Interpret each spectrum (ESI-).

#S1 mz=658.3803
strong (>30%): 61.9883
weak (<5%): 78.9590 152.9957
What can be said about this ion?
Formula candidates: C37H58NO5P2- (100% of fragment height). CE 27.5.

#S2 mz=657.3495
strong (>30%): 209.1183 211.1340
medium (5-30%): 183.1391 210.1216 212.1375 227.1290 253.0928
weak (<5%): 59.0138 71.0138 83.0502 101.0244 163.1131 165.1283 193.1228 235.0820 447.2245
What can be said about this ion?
C33H53O13-; most likely C33H54O13 as [M-H]-. No structure assigned. CE 27.5.
Assigned peaks: m/z 83.0502 C5H7O-; m/z 183.1391 C11H19O2-; m/z 209.1183 C12H17O3-; m/z 211.1340 C12H19O3-; m/z 227.1290 C12H19O4-; m/z 253.0928 C9H17O8-

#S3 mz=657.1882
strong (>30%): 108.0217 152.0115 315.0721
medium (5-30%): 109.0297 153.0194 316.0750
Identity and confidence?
Formula candidates: C25H37O20- (100% of fragment height); C36H34O10P- (100% of fragment height). Assuming C25H37O20-: assigned ions: 315.0721 C13H15O9-, 153.0194 C7H5O4-, 109.0297 C6H5O2-. CE 27.5.

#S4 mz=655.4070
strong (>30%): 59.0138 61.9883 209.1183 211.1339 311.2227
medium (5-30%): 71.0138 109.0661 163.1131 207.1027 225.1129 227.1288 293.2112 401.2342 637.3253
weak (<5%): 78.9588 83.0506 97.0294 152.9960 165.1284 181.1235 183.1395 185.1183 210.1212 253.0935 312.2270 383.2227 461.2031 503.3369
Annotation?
Fragments with one fitting formula: 163.1131 C11H15O-, 109.0661 C7H9O-, 71.0138 C3H3O2-, 59.0138 C2H3O2-. CE 27.5.

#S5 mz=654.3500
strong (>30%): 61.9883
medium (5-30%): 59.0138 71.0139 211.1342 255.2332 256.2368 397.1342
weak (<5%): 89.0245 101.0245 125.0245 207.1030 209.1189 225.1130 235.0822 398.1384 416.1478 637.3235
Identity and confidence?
Fragments with one fitting formula: 71.0139 C3H3O2-, 59.0138 C2H3O2-. CE 27.5.

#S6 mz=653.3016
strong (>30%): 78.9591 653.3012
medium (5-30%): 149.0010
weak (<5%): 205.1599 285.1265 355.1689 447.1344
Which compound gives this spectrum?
Tentative composition C33H51O9P2-. CE 27.5.
Assigned peaks: m/z 78.9591 O3P-; m/z 149.0010 C4H6O4P-; m/z 447.1344 C19H29O8P2-; m/z 653.3012 C33H51O9P2- precursor

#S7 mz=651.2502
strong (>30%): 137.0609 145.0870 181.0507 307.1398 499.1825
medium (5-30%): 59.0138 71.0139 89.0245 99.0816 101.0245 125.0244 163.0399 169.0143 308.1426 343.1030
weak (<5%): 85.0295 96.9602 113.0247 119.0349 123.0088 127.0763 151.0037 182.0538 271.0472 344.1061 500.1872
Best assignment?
Tentative composition C28H43O17-. CE 27.5.
Assigned peaks: m/z 59.0138 C2H3O2-; m/z 71.0139 C3H3O2-; m/z 89.0245 C3H5O3-; m/z 99.0816 C6H11O-; m/z 101.0245 C4H5O3-; m/z 113.0247 C5H5O3-; m/z 125.0244 C6H5O3-; m/z 137.0609 C8H9O2-; m/z 145.0870 C7H13O3-; m/z 163.0399 C9H7O3-; m/z 169.0143 C7H5O5-; m/z 181.0507 C9H9O4-; m/z 307.1398 C13H23O8-; m/z 343.1030 C15H19O9-; m/z 499.1825 C23H31O12-

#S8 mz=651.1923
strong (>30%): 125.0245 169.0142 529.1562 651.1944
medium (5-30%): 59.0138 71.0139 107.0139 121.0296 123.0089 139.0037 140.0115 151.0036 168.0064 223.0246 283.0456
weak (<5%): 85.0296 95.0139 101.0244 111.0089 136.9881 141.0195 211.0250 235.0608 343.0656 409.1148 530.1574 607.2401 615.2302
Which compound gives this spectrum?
C30H35O16-; most likely C30H36O16 as [M-H]-. No structure assigned. CE 27.5.
Assigned peaks: m/z 59.0138 C2H3O2-; m/z 71.0139 C3H3O2-; m/z 85.0296 C4H5O2-; m/z 95.0139 C5H3O2-; m/z 101.0244 C4H5O3-; m/z 111.0089 C5H3O3-; m/z 121.0296 C7H5O2-; m/z 125.0245 C6H5O3-; m/z 141.0195 C6H5O4-; m/z 168.0064 C7H4O5-•; m/z 169.0142 C7H5O5-; m/z 211.0250 C9H7O6-; m/z 223.0246 C10H7O6-; m/z 235.0608 C12H11O5-; m/z 283.0456 C12H11O8-; m/z 409.1148 C19H21O10-; m/z 529.1562 C23H29O14-; m/z 651.1944 C30H35O16- precursor

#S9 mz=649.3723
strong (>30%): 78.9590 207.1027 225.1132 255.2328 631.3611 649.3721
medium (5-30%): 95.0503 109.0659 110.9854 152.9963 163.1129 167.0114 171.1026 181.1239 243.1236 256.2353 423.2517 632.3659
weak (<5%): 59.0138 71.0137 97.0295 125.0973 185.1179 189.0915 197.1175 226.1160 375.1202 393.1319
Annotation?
Precursor loses H2O to 631.3611. Fragments with one fitting formula: 171.1026 C9H15O3-, 163.1129 C11H15O-, 109.0659 C7H9O-, 95.0503 C6H7O-. CE 27.5.

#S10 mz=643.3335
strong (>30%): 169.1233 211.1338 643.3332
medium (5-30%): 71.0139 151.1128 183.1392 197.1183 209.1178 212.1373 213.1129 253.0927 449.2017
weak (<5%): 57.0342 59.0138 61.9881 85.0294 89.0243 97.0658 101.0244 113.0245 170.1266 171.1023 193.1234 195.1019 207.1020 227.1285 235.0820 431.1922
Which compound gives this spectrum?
A weak lead: MGDG 23:4;O3, C32H52O13, [M-H]-. CE 27.5.
Assigned peaks: m/z 59.0138 C2H3O2-; m/z 71.0139 C3H3O2-; m/z 89.0243 C3H5O3-; m/z 97.0658 C6H9O-; m/z 101.0244 C4H5O3-; m/z 151.1128 C10H15O-; m/z 169.1233 C10H17O2-; m/z 183.1392 C11H19O2-; m/z 197.1183 C11H17O3-; m/z 209.1178 C12H17O3-; m/z 211.1338 C12H19O3-; m/z 213.1129 C11H17O4-; m/z 227.1285 C12H19O4-; m/z 253.0927 C9H17O8-; m/z 643.3332 C32H51O13- precursor

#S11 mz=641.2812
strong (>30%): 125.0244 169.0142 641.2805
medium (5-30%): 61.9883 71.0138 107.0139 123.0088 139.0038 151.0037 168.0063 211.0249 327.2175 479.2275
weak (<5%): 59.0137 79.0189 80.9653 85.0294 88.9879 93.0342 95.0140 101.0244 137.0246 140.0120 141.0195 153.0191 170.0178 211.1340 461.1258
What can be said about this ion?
Tentative composition C31H45O14-. CE 27.5.
Assigned peaks: m/z 59.0137 C2H3O2-; m/z 71.0138 C3H3O2-; m/z 125.0244 C6H5O3-; m/z 169.0142 C7H5O5-; m/z 211.0249 C9H7O6-; m/z 327.2175 C18H31O5-; m/z 641.2805 C31H45O14- precursor

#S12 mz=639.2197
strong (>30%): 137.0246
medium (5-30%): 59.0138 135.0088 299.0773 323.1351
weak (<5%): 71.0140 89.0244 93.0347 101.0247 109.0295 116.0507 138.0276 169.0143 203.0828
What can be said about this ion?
Formula candidates: C32H35N2O12- (93% of fragment height). Fragments with one fitting formula: 59.0138 C2H3O2-. CE 27.5.

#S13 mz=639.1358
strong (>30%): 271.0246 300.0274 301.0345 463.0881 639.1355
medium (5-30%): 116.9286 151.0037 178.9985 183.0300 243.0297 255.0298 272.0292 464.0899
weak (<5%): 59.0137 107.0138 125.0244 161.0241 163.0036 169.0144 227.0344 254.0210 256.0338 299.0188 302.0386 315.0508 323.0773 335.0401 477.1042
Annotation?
Tentatively Quercetin-3-O-(6"-feruloyl)-.beta.-galactopyranoside, COc1cc(C=CC(=O)OCC2OC(Oc3c(-c4ccc(O)c(O)c4)oc4cc(O)cc(O)c4c3=O)C(O)C(O)C2O)ccc1O or a related isomer (C31H28O15, [M-H]-). Class: Flavonoids. CE 27.5.
Assigned peaks: m/z 183.0300 C8H7O5-; m/z 227.0344 C13H7O4-; m/z 243.0297 C13H7O5-; m/z 300.0274 C15H8O7-•; m/z 463.0881 C21H19O12-; m/z 639.1355 C31H27O15- precursor
Candidates for C31H28O15 [M-H]-, with the chance of each: Quercetin-3-O-(6"-feruloyl)-.beta.-galactopyranoside, COc1cc(C=CC(=O)OCC2OC(Oc3c(-c4ccc(O)c(O)c4)oc4cc(O)cc(O)c4c3=O)C(O)C(O)C2O)ccc1O 0.38; COc1ccc(C=CC(=O)OCC2OC(Oc3c(-c4ccc(O)c(O)c4)oc4cc(O)cc(O)c4c3=O)C(O)C(O)C2O)cc1O (in silico) 0.03; something else 0.59

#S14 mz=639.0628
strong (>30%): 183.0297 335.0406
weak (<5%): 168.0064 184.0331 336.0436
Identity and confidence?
Tentatively COC(=O)c1cc(O)c(O)c(OC(=O)c2cc(O)c(O)c(OC(=O)c3cc(O)c(O)c(OC(=O)c4cc(O)c(O)c(O)c4)c3)c2)c1 or a related isomer (C29H20O17, [M-H]-). CE 27.5.
Assigned peaks: m/z 183.0297 C8H7O5-; m/z 335.0406 C15H11O9-
Candidates for C29H20O17 [M-H]-, with the chance of each: COC(=O)c1cc(O)c(O)c(OC(=O)c2cc(O)c(O)c(OC(=O)c3cc(O)c(O)c(OC(=O)c4cc(O)c(O)c(O)c4)c3)c2)c1 0.41; COC(=O)c1cc(OC(=O)c2cc(O)c(O)c(O)c2)c(OC(=O)c2cc(O)c(O)c(O)c2)c(OC(=O)c2cc(O)c(O)c(O)c2)c1 (in silico) 0.06; something else 0.53

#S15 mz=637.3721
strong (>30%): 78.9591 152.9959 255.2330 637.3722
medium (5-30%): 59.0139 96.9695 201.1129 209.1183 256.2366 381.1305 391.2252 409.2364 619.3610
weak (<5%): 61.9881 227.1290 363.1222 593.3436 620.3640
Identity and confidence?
A weak lead: PA 28:1;O3, C31H59O11P, [M-H]-. CE 27.5.
Assigned peaks: m/z 59.0139 C2H3O2-; m/z 78.9591 O3P-; m/z 96.9695 H2O4P-; m/z 152.9959 C3H6O5P-; m/z 201.1129 C10H17O4-; m/z 209.1183 C12H17O3-; m/z 255.2330 C16H31O2-; m/z 363.1222 C15H24O8P-; m/z 391.2252 C19H36O6P-; m/z 409.2364 C19H38O7P-; m/z 619.3610 C31H56O10P- (loss of H2O); m/z 637.3722 C31H58O11P- precursor

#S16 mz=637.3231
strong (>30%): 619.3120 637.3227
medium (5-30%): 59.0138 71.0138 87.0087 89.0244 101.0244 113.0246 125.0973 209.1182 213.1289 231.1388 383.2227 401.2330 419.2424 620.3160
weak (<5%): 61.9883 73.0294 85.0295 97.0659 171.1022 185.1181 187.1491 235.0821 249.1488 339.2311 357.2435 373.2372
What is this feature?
Tentative composition C33H49O12-. CE 27.5.
Assigned peaks: m/z 59.0138 C2H3O2-; m/z 71.0138 C3H3O2-; m/z 87.0087 C3H3O3-; m/z 89.0244 C3H5O3-; m/z 101.0244 C4H5O3-; m/z 113.0246 C5H5O3-; m/z 125.0973 C8H13O-; m/z 171.1022 C9H15O3-; m/z 187.1491 C14H19-; m/z 209.1182 C12H17O3-; m/z 213.1289 C15H17O-; m/z 231.1388 C15H19O2-; m/z 235.0821 C9H15O7-; m/z 383.2227 C24H31O4-; m/z 401.2330 C24H33O5-; m/z 619.3120 C33H47O11- (loss of H2O); m/z 637.3227 C33H49O12- precursor

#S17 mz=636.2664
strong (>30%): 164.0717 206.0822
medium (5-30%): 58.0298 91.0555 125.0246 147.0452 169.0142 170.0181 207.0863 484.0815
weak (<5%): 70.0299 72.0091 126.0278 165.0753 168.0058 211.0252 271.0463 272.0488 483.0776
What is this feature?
Fragments with one fitting formula: 125.0246 C6H5O3-, 91.0555 C7H7-, 58.0298 C2H4NO-. CE 27.5.

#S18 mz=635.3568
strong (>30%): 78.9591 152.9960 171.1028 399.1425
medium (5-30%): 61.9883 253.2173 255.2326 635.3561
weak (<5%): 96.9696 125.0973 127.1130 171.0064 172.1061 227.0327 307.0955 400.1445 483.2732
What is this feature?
Tentative composition C31H56O11P-. CE 27.5.
Assigned peaks: m/z 78.9591 O3P-; m/z 152.9960 C3H6O5P-; m/z 171.1028 C9H15O3-; m/z 253.2173 C16H29O2-; m/z 255.2326 C16H31O2-; m/z 399.1425 C15H28O10P-; m/z 635.3561 C31H56O11P- precursor

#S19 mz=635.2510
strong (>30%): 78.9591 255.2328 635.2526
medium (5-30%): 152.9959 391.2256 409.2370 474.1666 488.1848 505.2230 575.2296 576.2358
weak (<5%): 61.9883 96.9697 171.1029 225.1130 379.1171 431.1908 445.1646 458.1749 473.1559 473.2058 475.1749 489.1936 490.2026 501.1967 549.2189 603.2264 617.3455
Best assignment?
Ion formula C36H35N4O7-; adduct and structure open. CE 27.5.

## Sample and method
Study organism: Toxicodendron succedaneum
MS platform: Q Exactive
Dataset: Reference metabolome of Toxicodendron succedaneum, several tissues, redundant spectra removed
